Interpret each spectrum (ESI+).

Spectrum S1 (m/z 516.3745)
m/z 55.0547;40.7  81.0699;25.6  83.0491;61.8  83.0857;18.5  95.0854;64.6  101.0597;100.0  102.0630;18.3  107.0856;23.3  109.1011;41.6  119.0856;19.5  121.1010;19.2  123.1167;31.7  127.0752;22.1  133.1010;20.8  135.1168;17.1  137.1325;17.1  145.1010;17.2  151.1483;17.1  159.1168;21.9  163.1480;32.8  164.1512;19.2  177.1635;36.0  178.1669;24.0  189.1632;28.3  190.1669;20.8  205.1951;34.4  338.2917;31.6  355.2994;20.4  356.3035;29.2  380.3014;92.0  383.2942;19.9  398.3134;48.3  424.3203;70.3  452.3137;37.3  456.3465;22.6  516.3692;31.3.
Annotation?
Tentative composition C32H51O5+. The selected precursor is its M+1 isotope peak. Retention 7.9 min.

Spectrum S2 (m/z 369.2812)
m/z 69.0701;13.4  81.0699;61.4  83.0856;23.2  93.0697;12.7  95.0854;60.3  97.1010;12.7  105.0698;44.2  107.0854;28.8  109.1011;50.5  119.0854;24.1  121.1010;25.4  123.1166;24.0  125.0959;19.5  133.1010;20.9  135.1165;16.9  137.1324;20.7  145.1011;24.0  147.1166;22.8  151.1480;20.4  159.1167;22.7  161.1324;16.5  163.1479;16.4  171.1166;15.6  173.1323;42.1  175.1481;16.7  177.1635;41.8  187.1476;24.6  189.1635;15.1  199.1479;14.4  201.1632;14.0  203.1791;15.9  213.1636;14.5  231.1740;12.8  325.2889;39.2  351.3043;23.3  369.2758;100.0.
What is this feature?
By mass alone: 163.1479 C12H19+, 161.1324 C12H17+, 159.1167 C12H15+, 151.1480 C11H19+, 147.1166 C11H15+, 145.1011 C11H13+, 137.1324 C10H17+, 125.0959 C8H13O+, 119.0854 C9H11+, 109.1011 C8H13+, 107.0854 C8H11+, 105.0698 C8H9+, 97.1010 C7H13+, 95.0854 C7H11+, 93.0697 C7H9+, 83.0856 C6H11+, 81.0699 C6H9+, 69.0701 C5H9+. Tentative formulas, best first: C22H41O2S+, score 0.26. Retention 7.8 min.

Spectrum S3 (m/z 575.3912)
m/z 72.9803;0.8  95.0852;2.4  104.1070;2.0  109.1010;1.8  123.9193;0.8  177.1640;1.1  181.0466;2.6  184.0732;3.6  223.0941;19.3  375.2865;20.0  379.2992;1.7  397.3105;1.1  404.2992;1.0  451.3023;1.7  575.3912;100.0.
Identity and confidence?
By mass alone: 109.1010 C8H13+, 104.1070 C5H14NO+, 95.0852 C7H11+. Retention 8.0 min.

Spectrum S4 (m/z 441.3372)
m/z 69.0701;19.3 [C5H9+]  81.0699;44.6 [C6H9+]  83.0856;25.9 [C6H11+]  93.0698;27.7 [C7H9+]  95.0854;87.4 [C7H11+]  97.0647;27.2 [C6H9O+]  105.0697;21.1 [C8H9+]  107.0855;35.1 [C8H11+]  109.1011;58.1 [C8H13+]  119.0854;31.8 [C9H11+]  121.1010;32.2  123.0802;39.1 [C8H11O+]  123.1167;22.2  133.1010;36.1  135.1167;26.2  145.1009;32.4 [C11H13+]  147.1167;30.7 [C11H15+]  149.1324;23.1 [C11H17+]  159.1168;31.2 [C12H15+]  163.1481;24.9 [C12H19+]  173.1324;17.0 [C13H17+]  175.1116;25.1 [C12H15O+]  177.1634;36.3 [C13H21+]  185.1321;23.6 [C14H17+]  189.1636;18.3 [C14H21+]  191.1789;24.5 [C14H23+]  205.1948;38.8 [C15H25+]  216.1017;71.6  217.1050;60.1  229.1588;27.8 [C16H21O+]  297.2570;35.8 [C22H33+]  381.2748;27.0  381.3153;82.8 [C27H41O+]  399.3259;28.7 [C27H43O2+]  423.3082;100.0  441.3422;34.5.
What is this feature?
The ion is C29H45O3+. Retention 7.9 min.

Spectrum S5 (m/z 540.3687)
m/z 95.0854;8.9 [C7H11+]  109.1010;8.5 [C8H13+]  205.1948;11.0 [C15H25+]  216.1017;97.6 [C13H14NO2+]  217.1092;4.6  230.1174;6.3 [C14H16NO2+]  260.1278;70.2 [C15H18NO3+]  284.1640;5.4 [C18H22NO2+]  436.3206;57.5 [C29H42NO2+]  480.3470;100.0 [C31H46NO3+].
What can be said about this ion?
C33H50NO5+; most likely C33H49NO5 as [M+H]+. No structure assigned. Retention 8.0 min.

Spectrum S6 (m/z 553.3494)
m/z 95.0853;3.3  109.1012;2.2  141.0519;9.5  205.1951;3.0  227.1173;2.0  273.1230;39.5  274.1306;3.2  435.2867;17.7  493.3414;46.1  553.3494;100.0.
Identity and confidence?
C32H50NaO6+; most likely C32H50O6 as [M+Na]+. No structure assigned. Retention 8.0 min.

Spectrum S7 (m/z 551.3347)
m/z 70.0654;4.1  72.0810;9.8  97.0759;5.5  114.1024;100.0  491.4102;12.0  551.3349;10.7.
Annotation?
By mass alone: 114.1024 C5H12N3+, 97.0759 C5H9N2+, 72.0810 C4H10N+. Retention 7.9 min.

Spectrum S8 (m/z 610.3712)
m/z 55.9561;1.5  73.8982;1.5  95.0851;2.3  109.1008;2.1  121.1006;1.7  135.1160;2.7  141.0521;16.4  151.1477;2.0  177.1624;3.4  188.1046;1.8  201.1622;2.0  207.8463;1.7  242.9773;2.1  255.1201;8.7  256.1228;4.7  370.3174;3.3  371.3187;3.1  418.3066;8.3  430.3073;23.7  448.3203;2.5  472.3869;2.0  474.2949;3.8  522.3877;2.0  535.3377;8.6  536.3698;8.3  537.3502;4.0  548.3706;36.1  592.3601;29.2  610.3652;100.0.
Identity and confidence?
Neutral losses: H2O to 592.3601, C2H2O3 to 536.3698, C2H5NO2 to 535.3377, C6H12O6 to 430.3073. Tentative formulas, best first: C34H53NNaO7+, score 0.64. If right, neutral C34H53NO7, [M+Na]+. Assuming C34H53NNaO7+: assigned ions: 592.3601 C34H51NNaO6+, 548.3706 C33H51NNaO4+, 536.3698 C32H51NNaO4+, 535.3377 C32H48NaO5+, 448.3203 C30H42NO2+, 430.3073 C28H41NNaO+, 418.3066 C27H41NNaO+, 255.1201 C11H20NaO5+, 188.1046 C10H15NNaO+, 151.1477 C11H19+, 141.0521 C5H10NaO3+, 109.1008 C8H13+, 95.0851 C7H11+. Retention 7.8 min.

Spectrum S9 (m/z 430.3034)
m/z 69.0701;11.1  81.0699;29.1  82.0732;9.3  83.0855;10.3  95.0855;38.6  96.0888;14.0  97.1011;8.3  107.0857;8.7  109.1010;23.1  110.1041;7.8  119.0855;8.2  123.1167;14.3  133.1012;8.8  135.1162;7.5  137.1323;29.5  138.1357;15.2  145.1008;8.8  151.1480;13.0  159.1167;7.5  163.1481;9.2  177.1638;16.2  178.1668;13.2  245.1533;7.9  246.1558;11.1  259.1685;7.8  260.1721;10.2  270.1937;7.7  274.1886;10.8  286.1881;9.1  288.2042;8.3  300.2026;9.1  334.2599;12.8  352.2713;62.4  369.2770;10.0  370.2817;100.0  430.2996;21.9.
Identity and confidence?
Neutral losses: C2H4O2 to 370.2817. By mass alone: 163.1481 C12H19+, 159.1167 C12H15+, 151.1480 C11H19+, 145.1008 C11H13+, 137.1323 C10H17+, 119.0855 C9H11+, 109.1010 C8H13+, 107.0857 C8H11+, 97.1011 C7H13+, 95.0855 C7H11+, 83.0855 C6H11+, 81.0699 C6H9+, 69.0701 C5H9+. Retention 8.0 min.

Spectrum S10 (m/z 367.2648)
m/z 69.0701;27.0 [C5H9+]  81.0700;52.4 [C6H9+]  83.0856;30.9 [C6H11+]  95.0854;100.0 [C7H11+]  105.0699;19.1 [C8H9+]  107.0854;28.2 [C8H11+]  109.1011;74.3 [C8H13+]  119.0854;29.3 [C9H11+]  121.1010;36.6  123.0803;35.3 [C8H11O+]  123.1167;40.3  131.0854;19.8 [C10H11+]  133.1009;25.1  135.1166;20.8  137.1323;21.6 [C10H17+]  145.1010;33.8 [C11H13+]  147.0802;64.2 [C10H11O+]  147.1168;20.3 [C11H15+]  149.0960;24.1 [C10H13O+]  149.1324;20.2 [C11H17+]  151.1481;18.1 [C11H19+]  157.1010;34.7 [C12H13+]  159.1167;36.3 [C12H15+]  161.0959;24.6 [C11H13O+]  163.1480;33.2 [C12H19+]  171.1166;41.2 [C13H15+]  173.1322;25.5 [C13H17+]  177.1636;58.1 [C13H21+]  185.1323;29.8 [C14H17+]  189.1271;21.4 [C13H17O+]  189.1635;20.6 [C14H21+]  203.1790;20.1 [C15H23+]  215.1429;31.6 [C15H19O+]  229.1588;21.2 [C16H21O+]  349.2892;29.5  367.2614;61.0 [C25H35O2+ precursor].
What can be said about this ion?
Tentative composition C25H35O2+. Retention 7.8 min.

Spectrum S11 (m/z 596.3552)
m/z 428.2921;30.8 [C28H39NNaO+]  446.3037;6.2  460.3191;6.1  488.3129;24.0 [C30H43NNaO3+]  504.3087;8.8  520.3391;25.2 [C31H47NNaO4+]  564.3289;100.0 [C32H47NNaO6+]  596.3549;64.3 [C33H51NNaO7+ precursor].
What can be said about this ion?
C33H51NNaO7+; most likely C33H51NO7 as [M+Na]+. No structure assigned. Retention 7.8 min.

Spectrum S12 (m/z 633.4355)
m/z 81.0699;11.3 [C6H9+]  83.0491;11.5 [C5H7O+]  83.0857;8.6 [C6H11+]  95.0855;27.9 [C7H11+]  101.0597;22.2 [C5H9O2+]  107.0854;11.5 [C8H11+]  109.0648;11.7 [C7H9O+]  109.1011;19.3 [C8H13+]  119.0853;11.4 [C9H11+]  121.1012;10.7  123.1165;11.6  127.0752;23.8 [C7H11O2+]  133.1013;8.8  135.1164;9.7  145.1011;12.5 [C11H13+]  147.1169;8.9 [C11H15+]  159.1167;12.9 [C12H15+]  163.1481;19.9 [C12H19+]  171.1166;10.9 [C13H15+]  173.0956;10.8 [C12H13O+]  173.1322;9.2 [C13H17+]  177.1636;26.6 [C13H21+]  185.1321;10.5 [C14H17+]  187.1483;8.6 [C14H19+]  189.1634;21.1 [C14H21+]  199.1474;8.3 [C15H19+]  203.1789;10.5 [C15H23+]  205.1949;24.3 [C15H25+]  227.1433;13.6 [C16H19O+]  241.1580;8.4 [C17H21O+]  271.2414;9.6 [C20H31+]  337.2887;21.0 [C25H37+]  339.2681;7.8 [C24H35O+]  355.2991;9.7 [C25H39O+]  379.2990;100.0 [C27H39O+]  397.3095;64.8 [C27H41O2+].
Best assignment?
C37H61O8+; most likely C37H60O8 as [M+H]+. No structure assigned. Retention 7.9 min.

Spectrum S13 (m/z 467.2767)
m/z 55.0547;1.9 [C4H7+]  81.0700;2.8 [C6H9+]  83.0858;2.3 [C6H11+]  95.0854;5.6 [C7H11+]  97.1013;1.9 [C7H13+]  103.1288;2.0  107.0851;2.4 [C8H11+]  109.1010;3.8 [C8H13+]  119.0856;2.9 [C9H11+]  121.1012;2.5  123.1170;2.9  133.1008;3.5  171.1162;2.3 [C13H15+]  177.1636;5.1 [C13H21+]  178.1676;3.9  205.1948;5.7 [C15H25+]  206.1984;4.6  271.2430;2.3  316.2701;9.9  346.0613;2.2  390.3092;6.1  407.2917;39.0  467.2748;100.0 [C27H40NaO5+ precursor].
Best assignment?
C27H40NaO5+; most likely C27H40O5 as [M+Na]+. No structure assigned. Likely class: Prenol lipids. This ion alone may not settle the call. Retention 7.8 min.

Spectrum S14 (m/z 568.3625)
m/z 95.0855;7.2 [C7H11+]  109.1011;5.7 [C8H13+]  158.0962;5.4 [C11H12N+]  205.1948;8.6 [C15H25+]  288.1227;100.0 [C16H18NO4+]  508.3406;64.4 [C32H46NO4+]  568.3687;10.6 [C34H50NO6+ precursor].
Which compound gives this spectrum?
C34H50NO6+; most likely C34H49NO6 as [M+H]+. No structure assigned. Retention 8.0 min.

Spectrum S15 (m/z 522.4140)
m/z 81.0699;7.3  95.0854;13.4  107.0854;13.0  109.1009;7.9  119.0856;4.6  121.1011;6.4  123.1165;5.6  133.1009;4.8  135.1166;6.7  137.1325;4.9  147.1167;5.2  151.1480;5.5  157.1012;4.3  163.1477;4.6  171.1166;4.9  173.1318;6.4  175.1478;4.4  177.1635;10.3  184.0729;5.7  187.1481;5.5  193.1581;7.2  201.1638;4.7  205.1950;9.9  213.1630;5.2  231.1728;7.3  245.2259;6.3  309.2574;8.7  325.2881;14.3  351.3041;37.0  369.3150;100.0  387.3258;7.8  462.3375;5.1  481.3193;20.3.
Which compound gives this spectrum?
C31H56NO5+; most likely C31H52O5 as [M+NH4]+. No structure assigned. Much of the strong signal is not assigned to this ion. Retention 7.9 min.

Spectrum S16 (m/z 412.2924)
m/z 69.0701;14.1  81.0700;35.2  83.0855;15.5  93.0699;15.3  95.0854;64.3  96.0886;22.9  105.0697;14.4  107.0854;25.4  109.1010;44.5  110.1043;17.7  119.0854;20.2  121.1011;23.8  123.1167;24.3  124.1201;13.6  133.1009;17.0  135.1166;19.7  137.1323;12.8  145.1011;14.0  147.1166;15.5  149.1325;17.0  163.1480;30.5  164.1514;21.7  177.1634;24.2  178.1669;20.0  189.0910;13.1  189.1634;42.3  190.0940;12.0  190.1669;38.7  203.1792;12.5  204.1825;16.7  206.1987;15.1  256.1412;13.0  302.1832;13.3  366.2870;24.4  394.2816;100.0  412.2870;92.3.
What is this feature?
Neutral losses: H2O to 394.2816, CH2O2 to 366.2870. By mass alone: 163.1480 C12H19+, 149.1325 C11H17+, 147.1166 C11H15+, 145.1011 C11H13+, 137.1323 C10H17+, 119.0854 C9H11+, 109.1010 C8H13+, 107.0854 C8H11+, 105.0697 C8H9+, 95.0854 C7H11+, 93.0699 C7H9+, 83.0855 C6H11+, 81.0700 C6H9+, 69.0701 C5H9+. Retention 7.9 min.

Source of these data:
Source given for the study: environmental samples
Instrument: Q Exactive
Preparation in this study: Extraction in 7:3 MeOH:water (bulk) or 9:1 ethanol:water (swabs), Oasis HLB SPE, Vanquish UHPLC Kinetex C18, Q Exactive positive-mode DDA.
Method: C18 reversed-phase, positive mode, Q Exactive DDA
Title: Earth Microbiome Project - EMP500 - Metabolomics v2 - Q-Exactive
